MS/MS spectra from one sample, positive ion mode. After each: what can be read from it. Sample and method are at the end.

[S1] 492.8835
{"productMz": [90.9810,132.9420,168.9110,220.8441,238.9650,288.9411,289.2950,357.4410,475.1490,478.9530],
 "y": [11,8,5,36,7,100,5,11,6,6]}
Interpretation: Likely inorganic or metal-containing ion. tR 0.1 min.

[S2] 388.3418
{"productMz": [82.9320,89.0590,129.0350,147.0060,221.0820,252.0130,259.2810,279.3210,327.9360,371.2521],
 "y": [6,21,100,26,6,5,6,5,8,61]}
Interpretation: Ion formula probably C22H46NO4+. Much of the strong signal is not assigned to this ion. tR 0.2 min.

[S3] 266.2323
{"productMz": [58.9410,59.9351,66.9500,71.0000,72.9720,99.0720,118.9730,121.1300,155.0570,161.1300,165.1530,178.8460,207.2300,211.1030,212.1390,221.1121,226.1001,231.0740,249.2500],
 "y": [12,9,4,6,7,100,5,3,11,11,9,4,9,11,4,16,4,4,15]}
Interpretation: The ion is C13H32NO4+. This ion alone may not settle the call. Much of the strong signal is not assigned to this ion. tR 0.6 min.

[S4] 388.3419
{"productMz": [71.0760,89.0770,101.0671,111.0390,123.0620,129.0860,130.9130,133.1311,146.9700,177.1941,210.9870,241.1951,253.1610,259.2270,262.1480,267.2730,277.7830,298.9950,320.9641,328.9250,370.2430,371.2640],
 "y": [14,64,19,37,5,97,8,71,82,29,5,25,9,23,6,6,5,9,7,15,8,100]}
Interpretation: Ion formula probably C22H46NO4+. This scan alone may not settle the call. Much of the strong signal is not assigned to this ion. tR 0.9 min.

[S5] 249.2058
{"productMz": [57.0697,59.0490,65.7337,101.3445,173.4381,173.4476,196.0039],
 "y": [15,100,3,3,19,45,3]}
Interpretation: C13H29O4+; most likely C13H28O4 as [M+H]+. No structure assigned. tR 1.2 min.
Annotated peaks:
- 59.0490 C3H7O+ loss of C10H22O3
- 57.0697 C4H9+ loss of C9H20O4
Ranked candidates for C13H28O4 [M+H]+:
- Tri(propylene glycol) butyl ether, CCCCOCC(C)OCC(C)OCC(C)O, p=15%
- 1,3-diethoxy-2,2-bis(ethoxymethyl)propane, CCOCC(COCC)(COCC)COCC, p=4%
- not listed, p=81%

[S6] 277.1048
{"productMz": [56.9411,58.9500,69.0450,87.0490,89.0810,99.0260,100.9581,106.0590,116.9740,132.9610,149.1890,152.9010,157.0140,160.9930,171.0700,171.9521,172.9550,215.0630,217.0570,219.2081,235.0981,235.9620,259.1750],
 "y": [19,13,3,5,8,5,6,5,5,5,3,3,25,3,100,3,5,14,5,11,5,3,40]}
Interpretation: Ion formula probably C10H22KO6+. This ion alone may not settle the call. tR 1.5 min.

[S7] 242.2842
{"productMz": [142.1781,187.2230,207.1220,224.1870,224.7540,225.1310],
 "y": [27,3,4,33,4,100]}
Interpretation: Ion formula probably C16H36N+. Much of the strong signal is not assigned to this ion. tR 1.5 min.

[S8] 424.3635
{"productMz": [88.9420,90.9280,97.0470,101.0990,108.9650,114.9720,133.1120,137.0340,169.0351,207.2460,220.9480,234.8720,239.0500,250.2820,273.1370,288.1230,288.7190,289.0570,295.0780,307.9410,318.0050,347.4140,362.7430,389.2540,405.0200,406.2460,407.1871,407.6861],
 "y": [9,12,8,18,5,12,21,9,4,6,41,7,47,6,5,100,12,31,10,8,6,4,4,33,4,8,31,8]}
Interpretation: Ion formula probably C22H50NO6+. This ion alone may not settle the call. Much of the strong signal is not assigned to this ion. tR 1.6 min.

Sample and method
Sample origin: Komagataella phaffii
Instrument: Orbitrap ID-X
Preparation in this study: Reverse phase Acquity HSS T3 column (2.1x150 mm, 1.8 um), ACN/water and IPA/ACN with ammonium formate and formic acid, 23 min gradient; Orbitrap ID-X, positive mode, MSn with ion trap MS3.
Material: yeast cells
Method: reverse phase, positive mode, MSn (MS3) on Orbitrap ID-X
Project: Komagataella phaffii lipids RP IDX
Accession: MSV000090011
